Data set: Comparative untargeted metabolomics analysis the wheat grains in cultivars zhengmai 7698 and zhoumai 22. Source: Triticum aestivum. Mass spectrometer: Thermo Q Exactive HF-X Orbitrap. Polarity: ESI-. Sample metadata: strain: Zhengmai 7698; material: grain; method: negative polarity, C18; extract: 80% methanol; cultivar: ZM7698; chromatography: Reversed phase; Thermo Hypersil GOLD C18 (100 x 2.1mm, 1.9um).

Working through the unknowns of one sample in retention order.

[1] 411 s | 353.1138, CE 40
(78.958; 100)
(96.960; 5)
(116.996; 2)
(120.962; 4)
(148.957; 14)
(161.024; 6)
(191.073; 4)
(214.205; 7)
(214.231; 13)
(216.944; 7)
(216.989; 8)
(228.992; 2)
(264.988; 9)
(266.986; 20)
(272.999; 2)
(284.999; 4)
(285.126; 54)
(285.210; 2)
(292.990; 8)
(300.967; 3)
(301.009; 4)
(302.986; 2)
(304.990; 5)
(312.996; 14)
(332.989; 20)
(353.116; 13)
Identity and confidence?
Ion formula probably C15H23NaO6P-. Another ion of the same compound would help confirm this. The spectrum may be mixed.

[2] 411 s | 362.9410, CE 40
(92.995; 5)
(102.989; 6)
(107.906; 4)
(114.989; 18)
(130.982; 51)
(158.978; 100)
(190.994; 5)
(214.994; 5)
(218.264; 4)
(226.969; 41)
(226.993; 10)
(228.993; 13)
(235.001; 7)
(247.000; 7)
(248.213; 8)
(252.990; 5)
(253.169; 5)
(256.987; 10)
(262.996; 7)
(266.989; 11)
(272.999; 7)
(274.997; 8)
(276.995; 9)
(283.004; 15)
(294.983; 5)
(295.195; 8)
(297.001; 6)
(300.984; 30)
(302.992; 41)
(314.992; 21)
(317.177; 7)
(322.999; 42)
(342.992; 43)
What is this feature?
Reads as inorganic or metal-containing ion. This scan alone may not settle the call. The spectrum may be mixed.

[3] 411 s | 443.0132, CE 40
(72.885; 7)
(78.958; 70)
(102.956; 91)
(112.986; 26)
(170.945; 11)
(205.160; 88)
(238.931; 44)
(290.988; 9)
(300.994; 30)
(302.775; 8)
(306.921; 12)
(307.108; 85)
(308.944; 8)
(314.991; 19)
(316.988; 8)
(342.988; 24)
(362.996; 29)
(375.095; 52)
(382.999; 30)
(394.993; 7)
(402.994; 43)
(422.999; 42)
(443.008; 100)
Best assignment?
Reads as inorganic or metal-containing ion. This scan alone may not settle the call. The spectrum may be mixed.

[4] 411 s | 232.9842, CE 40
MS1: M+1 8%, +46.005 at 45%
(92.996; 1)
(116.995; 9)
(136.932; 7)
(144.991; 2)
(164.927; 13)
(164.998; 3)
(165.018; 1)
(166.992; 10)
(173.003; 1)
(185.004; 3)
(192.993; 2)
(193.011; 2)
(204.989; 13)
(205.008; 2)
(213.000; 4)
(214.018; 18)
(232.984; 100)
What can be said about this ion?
Ion formula probably C7F7O-.

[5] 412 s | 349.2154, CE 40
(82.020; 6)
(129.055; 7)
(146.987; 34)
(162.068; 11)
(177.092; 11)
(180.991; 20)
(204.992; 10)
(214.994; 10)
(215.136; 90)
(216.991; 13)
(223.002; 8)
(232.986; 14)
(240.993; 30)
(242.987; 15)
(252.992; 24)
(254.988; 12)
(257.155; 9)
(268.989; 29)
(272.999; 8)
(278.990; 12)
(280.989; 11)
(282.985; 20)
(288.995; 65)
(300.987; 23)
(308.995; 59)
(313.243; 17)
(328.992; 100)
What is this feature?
Ion formula probably C18H34ClO4-. Another ion of the same compound would help confirm this. Some main peaks are unassigned, so the spectrum may be mixed. The spectrum may be mixed.

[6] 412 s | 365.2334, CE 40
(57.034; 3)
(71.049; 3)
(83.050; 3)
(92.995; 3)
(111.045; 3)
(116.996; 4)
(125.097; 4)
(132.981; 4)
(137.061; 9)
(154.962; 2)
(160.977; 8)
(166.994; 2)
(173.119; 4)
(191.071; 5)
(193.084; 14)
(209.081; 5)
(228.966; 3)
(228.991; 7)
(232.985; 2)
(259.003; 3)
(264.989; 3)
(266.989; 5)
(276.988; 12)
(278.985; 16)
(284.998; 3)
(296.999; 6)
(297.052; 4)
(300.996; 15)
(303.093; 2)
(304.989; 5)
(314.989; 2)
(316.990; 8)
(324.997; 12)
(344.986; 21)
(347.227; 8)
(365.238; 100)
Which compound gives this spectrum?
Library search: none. No confident formula. The spectrum may be mixed.

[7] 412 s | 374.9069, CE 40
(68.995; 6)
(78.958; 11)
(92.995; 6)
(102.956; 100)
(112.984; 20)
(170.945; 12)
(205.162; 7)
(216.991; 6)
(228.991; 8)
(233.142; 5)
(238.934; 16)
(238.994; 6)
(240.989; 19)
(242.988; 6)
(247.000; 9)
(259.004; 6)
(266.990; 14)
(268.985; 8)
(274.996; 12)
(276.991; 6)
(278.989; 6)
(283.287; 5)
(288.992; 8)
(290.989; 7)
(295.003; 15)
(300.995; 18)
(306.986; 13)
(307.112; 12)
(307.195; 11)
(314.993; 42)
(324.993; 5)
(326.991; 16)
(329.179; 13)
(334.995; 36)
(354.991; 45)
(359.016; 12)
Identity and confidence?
Reads as salt cluster ion (C5H5O10ClNa5-). The spectrum may be mixed.

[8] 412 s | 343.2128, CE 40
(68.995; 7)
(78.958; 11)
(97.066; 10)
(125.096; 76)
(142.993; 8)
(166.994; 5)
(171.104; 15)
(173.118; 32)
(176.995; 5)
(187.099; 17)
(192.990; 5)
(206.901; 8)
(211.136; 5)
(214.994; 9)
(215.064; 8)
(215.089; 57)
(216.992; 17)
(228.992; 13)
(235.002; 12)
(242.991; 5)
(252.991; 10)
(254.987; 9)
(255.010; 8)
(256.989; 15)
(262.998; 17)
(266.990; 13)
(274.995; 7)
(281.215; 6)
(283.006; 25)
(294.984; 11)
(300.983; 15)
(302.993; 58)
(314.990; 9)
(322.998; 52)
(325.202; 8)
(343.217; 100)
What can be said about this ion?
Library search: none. No confident formula. The spectrum may be mixed.

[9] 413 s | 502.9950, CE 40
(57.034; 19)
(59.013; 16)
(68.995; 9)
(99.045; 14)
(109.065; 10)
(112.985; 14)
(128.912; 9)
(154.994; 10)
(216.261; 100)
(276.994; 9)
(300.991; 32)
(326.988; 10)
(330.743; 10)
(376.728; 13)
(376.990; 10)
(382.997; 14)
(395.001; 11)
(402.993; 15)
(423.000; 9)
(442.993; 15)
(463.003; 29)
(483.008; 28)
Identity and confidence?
Ion formula probably C15H11F7N2NaO4S2-. Another ion of the same compound would help confirm this. The spectrum may be mixed.

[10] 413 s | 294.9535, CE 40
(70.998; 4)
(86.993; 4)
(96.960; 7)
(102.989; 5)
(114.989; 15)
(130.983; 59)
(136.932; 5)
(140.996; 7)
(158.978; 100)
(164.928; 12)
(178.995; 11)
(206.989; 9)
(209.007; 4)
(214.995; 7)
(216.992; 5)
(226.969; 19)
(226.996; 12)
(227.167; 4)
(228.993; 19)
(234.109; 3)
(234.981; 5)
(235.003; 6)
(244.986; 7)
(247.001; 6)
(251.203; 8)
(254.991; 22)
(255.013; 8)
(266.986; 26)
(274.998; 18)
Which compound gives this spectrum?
Reads as inorganic or metal-containing ion. This scan alone may not settle the call. The spectrum may be mixed.

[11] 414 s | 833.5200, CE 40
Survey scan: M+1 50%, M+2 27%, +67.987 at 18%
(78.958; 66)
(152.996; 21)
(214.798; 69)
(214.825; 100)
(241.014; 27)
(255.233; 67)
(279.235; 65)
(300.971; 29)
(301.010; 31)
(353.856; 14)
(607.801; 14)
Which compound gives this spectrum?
Ion formula probably C43H78O13P-.

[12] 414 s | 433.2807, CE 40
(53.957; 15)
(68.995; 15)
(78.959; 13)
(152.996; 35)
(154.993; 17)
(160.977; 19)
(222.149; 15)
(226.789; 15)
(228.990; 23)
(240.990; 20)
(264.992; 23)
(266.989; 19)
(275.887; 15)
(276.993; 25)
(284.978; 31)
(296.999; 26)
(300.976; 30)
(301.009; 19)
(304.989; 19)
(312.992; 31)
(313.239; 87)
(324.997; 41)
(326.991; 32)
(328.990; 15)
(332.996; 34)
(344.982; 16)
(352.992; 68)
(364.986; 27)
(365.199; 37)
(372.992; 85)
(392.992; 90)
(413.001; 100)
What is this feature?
The ion is C22H41O8-. Another ion of the same compound would help confirm this. Some main peaks are unassigned, so the spectrum may be mixed. The spectrum may be mixed.

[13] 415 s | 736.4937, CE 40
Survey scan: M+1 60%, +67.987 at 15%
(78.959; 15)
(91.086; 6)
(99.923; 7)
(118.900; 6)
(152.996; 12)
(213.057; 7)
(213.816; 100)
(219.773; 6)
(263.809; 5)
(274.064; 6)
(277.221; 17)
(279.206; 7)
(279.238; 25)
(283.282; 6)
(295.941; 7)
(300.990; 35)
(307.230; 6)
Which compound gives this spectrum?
Ion formula probably C41H71NO8P-. This scan alone may not settle the call. Some main peaks are unassigned, so the spectrum may be mixed.

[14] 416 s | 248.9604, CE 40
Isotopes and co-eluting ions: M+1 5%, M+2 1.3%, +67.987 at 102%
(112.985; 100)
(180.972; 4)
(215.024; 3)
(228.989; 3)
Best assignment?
Reads as salt cluster ion (C4O4F6Na-).

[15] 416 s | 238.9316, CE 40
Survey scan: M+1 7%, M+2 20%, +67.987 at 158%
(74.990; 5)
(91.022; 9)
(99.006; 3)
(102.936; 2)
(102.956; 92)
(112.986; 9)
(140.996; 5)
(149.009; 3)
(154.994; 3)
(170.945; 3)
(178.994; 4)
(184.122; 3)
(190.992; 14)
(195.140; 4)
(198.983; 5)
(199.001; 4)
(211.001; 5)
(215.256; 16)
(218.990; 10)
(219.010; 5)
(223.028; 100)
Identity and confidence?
Reads as salt cluster ion (C3H3O6ClNa3-).

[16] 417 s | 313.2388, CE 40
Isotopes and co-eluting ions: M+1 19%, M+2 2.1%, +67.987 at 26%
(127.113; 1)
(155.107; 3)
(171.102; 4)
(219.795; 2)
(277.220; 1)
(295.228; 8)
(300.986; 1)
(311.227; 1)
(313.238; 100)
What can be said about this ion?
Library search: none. No confident formula.
